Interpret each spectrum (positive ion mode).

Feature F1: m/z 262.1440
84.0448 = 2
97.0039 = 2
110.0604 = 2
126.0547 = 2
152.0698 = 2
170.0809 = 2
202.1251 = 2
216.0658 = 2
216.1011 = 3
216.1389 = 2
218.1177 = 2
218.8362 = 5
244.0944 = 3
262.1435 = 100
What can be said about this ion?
Ion formula C15H20NO3+; adduct and structure open. A better scan would help confirm this. It comes off at 1.3 min.

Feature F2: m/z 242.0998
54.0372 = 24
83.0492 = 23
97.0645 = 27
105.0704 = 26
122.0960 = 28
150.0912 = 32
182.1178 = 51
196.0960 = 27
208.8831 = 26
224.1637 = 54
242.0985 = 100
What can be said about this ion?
Ion formula C9H17NNaO5+; adduct and structure open. Another ion of the same compound would help confirm this. It comes off at 1.4 min.

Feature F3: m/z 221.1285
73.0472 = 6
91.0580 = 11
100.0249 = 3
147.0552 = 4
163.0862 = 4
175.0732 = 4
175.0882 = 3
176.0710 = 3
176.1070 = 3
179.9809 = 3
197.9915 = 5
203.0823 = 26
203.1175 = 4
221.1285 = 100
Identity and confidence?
Best ion formula, uncertain: C12H17N2O2+. It comes off at 1.5 min.

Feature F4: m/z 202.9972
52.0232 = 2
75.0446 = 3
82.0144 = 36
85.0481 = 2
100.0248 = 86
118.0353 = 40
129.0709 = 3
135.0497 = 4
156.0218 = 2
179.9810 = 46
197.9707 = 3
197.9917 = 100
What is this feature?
Reads as magnesium adduct ion (MgC4H7N2O4S+). It comes off at 1.4 min.

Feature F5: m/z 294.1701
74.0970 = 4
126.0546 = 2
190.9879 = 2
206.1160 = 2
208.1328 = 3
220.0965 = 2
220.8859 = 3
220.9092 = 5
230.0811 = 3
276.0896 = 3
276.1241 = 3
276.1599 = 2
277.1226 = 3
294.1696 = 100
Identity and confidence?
Best ion formula, uncertain: C16H24NO4+. A better scan would help confirm this. It comes off at 1.4 min.

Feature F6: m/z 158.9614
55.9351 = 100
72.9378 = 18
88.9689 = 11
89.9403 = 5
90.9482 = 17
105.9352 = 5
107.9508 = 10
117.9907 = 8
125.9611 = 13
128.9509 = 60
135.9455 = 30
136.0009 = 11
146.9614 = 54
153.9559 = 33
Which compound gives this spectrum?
Reads as inorganic or metal-containing ion. It comes off at 1.4 min.

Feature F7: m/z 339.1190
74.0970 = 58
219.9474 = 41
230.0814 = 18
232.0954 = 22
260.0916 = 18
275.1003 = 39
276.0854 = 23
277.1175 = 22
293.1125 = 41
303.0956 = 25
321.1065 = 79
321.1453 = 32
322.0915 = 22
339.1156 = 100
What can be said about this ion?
Small ions: 74.0970 C4H12N+. It comes off at 1.4 min.

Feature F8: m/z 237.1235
115.9643 = 29
122.0599 = 8 (C7H8NO+)
133.9753 = 14
136.0756 = 5 (C8H10NO+)
140.0704 = 4 (C7H10NO2+ loss of C5H7NO)
178.0865 = 8 (C10H12NO2+ loss of C2H5NO)
191.1185 = 6 (C11H15N2O+ loss of CH2O2)
192.1012 = 5
201.1051 = 6
205.0978 = 7 (C11H13N2O2+ loss of CH4O)
219.0759 = 8
219.1140 = 24 (C12H15N2O2+ loss of H2O)
219.1468 = 4
237.1236 = 100 (C12H17N2O3+ precursor)
What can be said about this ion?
Ion formula C12H17N2O3+; adduct and structure open. It comes off at 1.4 min.

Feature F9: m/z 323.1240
74.0970 = 51 (C4H12N+)
138.0549 = 9 (C7H8NO2+)
143.0855 = 8 (C11H11+)
232.0975 = 8 (C13H14NO3+ loss of C2H5NO3)
259.1065 = 9 (C11H17NO6+•)
261.1225 = 12
263.1028 = 10 (C13H15N2O4+ loss of C2H4O2)
277.1196 = 28 (C14H17N2O4+ loss of CH2O2)
287.1042 = 21 (C15H15N2O4+ loss of 2 H2O)
291.0981 = 9 (C14H15N2O5+ loss of CH4O)
291.1339 = 9
305.1124 = 52
305.1496 = 12
323.1229 = 100 (C15H19N2O6+ precursor)
Which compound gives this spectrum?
Best ion formula, uncertain: C15H19N2O6+. It comes off at 1.5 min.

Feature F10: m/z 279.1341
65.0030 = 3 (C4HO+)
74.0968 = 8 (C4H12N+)
98.1234 = 2
128.0191 = 4
148.0747 = 3
159.0794 = 3
190.0863 = 3 (C11H12NO2+ loss of C3H7NO2)
219.1127 = 3 (C12H15N2O2+ loss of C2H4O2)
233.1282 = 4 (C13H17N2O2+ loss of CH2O2)
235.1444 = 3 (C13H19N2O2+ loss of CO2)
261.0921 = 4
261.1231 = 16 (C14H17N2O3+ loss of H2O)
261.1669 = 3
279.1349 = 100 (C14H19N2O4+ precursor)
Which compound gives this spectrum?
Ion C14H19N2O4+, likely [M+H]+ of C14H18N2O4; structure open. It comes off at 1.3 min.

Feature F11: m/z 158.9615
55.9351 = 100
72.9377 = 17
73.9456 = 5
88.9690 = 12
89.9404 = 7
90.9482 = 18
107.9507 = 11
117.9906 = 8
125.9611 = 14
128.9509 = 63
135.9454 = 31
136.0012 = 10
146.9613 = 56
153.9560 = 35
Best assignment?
Reads as inorganic or metal-containing ion. It comes off at 1.5 min.

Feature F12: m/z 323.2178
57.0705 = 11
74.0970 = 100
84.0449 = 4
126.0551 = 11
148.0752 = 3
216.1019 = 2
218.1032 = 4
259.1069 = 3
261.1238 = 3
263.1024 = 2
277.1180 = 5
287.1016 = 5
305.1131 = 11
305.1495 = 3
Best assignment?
Small ions: 74.0970 C4H12N+. Ranked ion formulas (unconfirmed): C14H31N2O6+ (score 0.30, explains 39%). It comes off at 1.4 min.

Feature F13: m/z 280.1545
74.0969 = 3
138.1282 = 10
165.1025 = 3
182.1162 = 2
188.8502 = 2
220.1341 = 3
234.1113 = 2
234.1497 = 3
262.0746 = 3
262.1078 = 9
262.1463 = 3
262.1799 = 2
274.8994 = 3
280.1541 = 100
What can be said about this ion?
Ion formula C15H22NO4+; adduct and structure open. A better scan would help confirm this. It comes off at 1.3 min.

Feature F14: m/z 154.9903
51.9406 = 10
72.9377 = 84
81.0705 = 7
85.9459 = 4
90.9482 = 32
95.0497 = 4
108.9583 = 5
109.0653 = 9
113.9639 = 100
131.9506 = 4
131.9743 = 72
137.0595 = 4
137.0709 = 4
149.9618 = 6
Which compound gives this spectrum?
Reads as inorganic or metal-containing ion. It comes off at 1.4 min.

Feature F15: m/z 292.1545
74.0971 = 5 (C4H12N+)
96.0809 = 5 (C6H10N+)
118.0502 = 2 (C4H8NO3+)
204.1023 = 2 (C12H14NO2+ loss of C4H8O2)
219.9183 = 8
228.1397 = 2 (C15H18NO+ loss of CH2O2 + H2O)
246.1497 = 2 (C15H20NO2+ loss of CH2O2)
256.1365 = 2
274.1124 = 3
274.1440 = 15 (C16H20NO3+ loss of H2O)
275.1378 = 3
292.1542 = 100 (C16H22NO4+ precursor)
What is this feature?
Ion C16H22NO4+, likely [M+H]+ of C16H21NO4; structure open. It comes off at 1.4 min.
Possible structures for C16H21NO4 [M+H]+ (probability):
- 18% O=C1CC2CC3C(=O)C4(O)N5CCCC13C4(C2)C(O)CC5
- 12% O=C1C=C2C(O)(CCCN3CCC4=CCC(O)CC423)CO1
- 70% something else

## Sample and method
Source given for the study: environmental samples
MS platform: Q Exactive
Run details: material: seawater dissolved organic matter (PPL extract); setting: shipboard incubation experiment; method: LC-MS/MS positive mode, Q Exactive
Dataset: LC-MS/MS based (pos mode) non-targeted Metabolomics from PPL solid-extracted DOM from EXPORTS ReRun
